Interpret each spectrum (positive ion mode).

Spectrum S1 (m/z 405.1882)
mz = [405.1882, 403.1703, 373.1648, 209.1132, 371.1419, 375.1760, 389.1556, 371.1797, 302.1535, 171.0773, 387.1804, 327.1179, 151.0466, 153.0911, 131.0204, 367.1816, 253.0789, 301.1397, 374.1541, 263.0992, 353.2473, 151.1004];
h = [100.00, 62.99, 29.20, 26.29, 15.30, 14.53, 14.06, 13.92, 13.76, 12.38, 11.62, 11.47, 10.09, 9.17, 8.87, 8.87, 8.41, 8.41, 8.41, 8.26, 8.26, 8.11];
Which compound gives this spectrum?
Ion formula probably C20H30NaO7+. Another ion of the same compound would help confirm this. (p = 0.72). Eluted at 2.9 min.
Peaks: m/z 153.0911 C9H13O2+; m/z 171.0773 C10H12NaO+; m/z 209.1132 C10H18NaO3+; m/z 373.1648 C19H26NaO6+; m/z 375.1760 C19H28NaO6+; m/z 387.1804 C20H28NaO6+; m/z 389.1556 C19H26NaO7+; m/z 405.1882 precursor

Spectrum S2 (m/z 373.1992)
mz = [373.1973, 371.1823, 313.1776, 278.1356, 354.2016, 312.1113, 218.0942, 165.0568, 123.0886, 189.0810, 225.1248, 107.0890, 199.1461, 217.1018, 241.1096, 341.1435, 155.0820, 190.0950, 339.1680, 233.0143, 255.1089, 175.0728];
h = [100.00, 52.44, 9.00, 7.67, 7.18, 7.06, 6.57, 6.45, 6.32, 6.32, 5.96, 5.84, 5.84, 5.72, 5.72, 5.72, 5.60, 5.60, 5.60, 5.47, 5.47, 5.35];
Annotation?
Ion formula probably C20H30NaO5+. Eluted at 2.9 min.

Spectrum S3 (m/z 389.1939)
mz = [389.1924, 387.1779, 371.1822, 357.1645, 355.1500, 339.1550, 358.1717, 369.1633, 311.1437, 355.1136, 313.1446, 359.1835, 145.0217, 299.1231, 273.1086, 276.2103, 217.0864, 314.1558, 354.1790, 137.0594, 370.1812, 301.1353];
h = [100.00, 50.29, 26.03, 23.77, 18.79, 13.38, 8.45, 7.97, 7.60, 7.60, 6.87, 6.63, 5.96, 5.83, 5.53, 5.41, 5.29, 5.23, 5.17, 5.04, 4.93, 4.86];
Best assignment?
Ion formula probably C20H30NaO6+. (p = 0.58). Eluted at 3.1 min.
Peaks: m/z 137.0594 C8H9O2+; m/z 217.0864 C13H13O3+; m/z 273.1086 C14H18NaO4+; m/z 299.1231 C16H20NaO4+; m/z 311.1437 C14H24NaO6+; m/z 357.1645 C19H26NaO5+; m/z 359.1835 C19H28NaO5+; m/z 371.1822 C20H28NaO5+; m/z 389.1924 precursor

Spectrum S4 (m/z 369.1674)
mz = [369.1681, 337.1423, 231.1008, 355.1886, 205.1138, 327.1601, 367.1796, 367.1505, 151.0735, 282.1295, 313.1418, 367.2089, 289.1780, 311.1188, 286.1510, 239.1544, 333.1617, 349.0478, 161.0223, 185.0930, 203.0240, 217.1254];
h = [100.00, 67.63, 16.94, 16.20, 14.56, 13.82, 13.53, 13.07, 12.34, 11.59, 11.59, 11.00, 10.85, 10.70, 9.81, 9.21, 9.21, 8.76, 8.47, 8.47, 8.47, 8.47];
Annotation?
Ion formula probably C20H26NaO5+. Another ion of the same compound would help confirm this. (p = 0.76). Eluted at 3.5 min.
Peaks: m/z 185.0930 C11H14NaO+; m/z 337.1423 C19H22NaO4+; m/z 369.1681 precursor

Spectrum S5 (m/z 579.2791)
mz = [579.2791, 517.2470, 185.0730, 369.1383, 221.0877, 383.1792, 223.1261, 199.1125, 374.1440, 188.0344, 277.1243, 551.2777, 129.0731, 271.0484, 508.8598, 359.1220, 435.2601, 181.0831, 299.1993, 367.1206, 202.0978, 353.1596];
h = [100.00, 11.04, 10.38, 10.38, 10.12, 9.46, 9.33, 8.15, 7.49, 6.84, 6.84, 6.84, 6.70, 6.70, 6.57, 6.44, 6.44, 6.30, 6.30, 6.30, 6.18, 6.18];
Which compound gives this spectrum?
Likely formula C25H48O11S ([M+Na]+, ion C25H48NaO11S+). Another ion of the same compound would help confirm this. (p = 0.75). Eluted at 4.2 min.
Peaks: m/z 129.0731 C7H13S+; m/z 181.0831 C8H14NaO3+; m/z 271.0484 C8H15O8S+; m/z 579.2791 precursor

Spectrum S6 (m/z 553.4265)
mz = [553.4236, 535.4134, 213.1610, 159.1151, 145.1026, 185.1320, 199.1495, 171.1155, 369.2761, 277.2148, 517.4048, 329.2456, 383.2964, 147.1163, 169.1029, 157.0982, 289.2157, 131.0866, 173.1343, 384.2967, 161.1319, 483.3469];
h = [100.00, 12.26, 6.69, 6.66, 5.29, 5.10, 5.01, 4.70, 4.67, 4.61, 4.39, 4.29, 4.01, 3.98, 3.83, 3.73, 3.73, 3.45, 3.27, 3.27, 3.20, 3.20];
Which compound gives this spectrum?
Ion formula probably C36H57O4+. (p = 0.54). Eluted at 5.1 min.
Peaks: m/z 131.0866 C10H11+; m/z 145.1026 C11H13+; m/z 147.1163 C11H15+; m/z 159.1151 C12H15+; m/z 161.1319 C12H17+; m/z 169.1029 C13H13+; m/z 171.1155 C13H15+; m/z 173.1343 C13H17+; m/z 185.1320 C14H17+; m/z 199.1495 C15H19+; m/z 277.2148 C18H29O2+; m/z 289.2157 C19H29O2+; m/z 329.2456 C22H33O2+; m/z 369.2761 C25H37O2+; m/z 383.2964 C26H39O2+; m/z 483.3469 C31H47O4+; m/z 517.4048 C36H53O2+; m/z 535.4134 C36H55O3+; m/z 553.4236 precursor

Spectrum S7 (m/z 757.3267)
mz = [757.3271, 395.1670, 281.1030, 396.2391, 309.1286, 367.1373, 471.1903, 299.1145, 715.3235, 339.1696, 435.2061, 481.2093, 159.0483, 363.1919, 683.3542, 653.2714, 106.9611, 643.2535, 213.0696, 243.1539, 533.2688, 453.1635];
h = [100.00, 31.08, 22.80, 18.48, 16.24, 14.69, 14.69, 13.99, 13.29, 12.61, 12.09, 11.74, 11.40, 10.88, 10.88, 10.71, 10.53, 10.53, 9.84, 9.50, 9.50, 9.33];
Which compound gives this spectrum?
Likely formula C34H54O17 ([M+Na]+, ion C34H54NaO17+). Likely class: Carboxylic acids and derivatives. A better scan would help confirm this. (p = 0.86). Eluted at 5.2 min.
Peaks: m/z 243.1539 C11H24NaO4+; m/z 281.1030 C14H17O6+; m/z 299.1145 C14H19O7+; m/z 453.1635 C18H29O13+; m/z 471.1903 C22H31O11+; m/z 715.3235 C34H51O16+; m/z 757.3271 precursor
Chance of each structure for C34H54O17 [M+Na]+: CCOC(=O)CC(C)OC(=O)CC(C)OC(=O)CC(C)OC(=O)CC(C)OC(=O)CC(C)OC(=O)CC(C)OC(=O)CC(C)OC(=O)CC(C)O (in silico) 11%; CC(CC(=O)O)OC(=O)CC(C)OC(=O)CC(C)OC(=O)CC(C)OC(=O)CC(C)OC(=O)CC(C)OC(=O)CC(C)OC(=O)CC(O)C(C)C (in silico) 4%; not listed 85%

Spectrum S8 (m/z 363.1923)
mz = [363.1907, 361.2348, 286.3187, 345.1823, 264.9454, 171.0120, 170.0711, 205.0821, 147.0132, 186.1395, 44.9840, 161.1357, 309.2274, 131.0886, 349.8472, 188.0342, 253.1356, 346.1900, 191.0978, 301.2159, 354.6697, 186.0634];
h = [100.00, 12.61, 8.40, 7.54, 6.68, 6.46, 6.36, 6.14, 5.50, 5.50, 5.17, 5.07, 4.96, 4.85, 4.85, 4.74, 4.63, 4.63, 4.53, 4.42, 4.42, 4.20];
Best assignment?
Ion formula probably C22H28NaO3+. Another ion of the same compound would help confirm this. Eluted at 5.3 min.

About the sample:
Source: Cyanobacteria
MS platform: maXis
Study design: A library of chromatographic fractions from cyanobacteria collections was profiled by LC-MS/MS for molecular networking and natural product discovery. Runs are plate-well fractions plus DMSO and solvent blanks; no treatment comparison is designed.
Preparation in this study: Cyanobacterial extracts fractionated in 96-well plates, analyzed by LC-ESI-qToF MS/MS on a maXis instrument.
Run details: method: LC-ESI-qToF MS/MS, maXis
Project: Cyanobacteria
MassIVE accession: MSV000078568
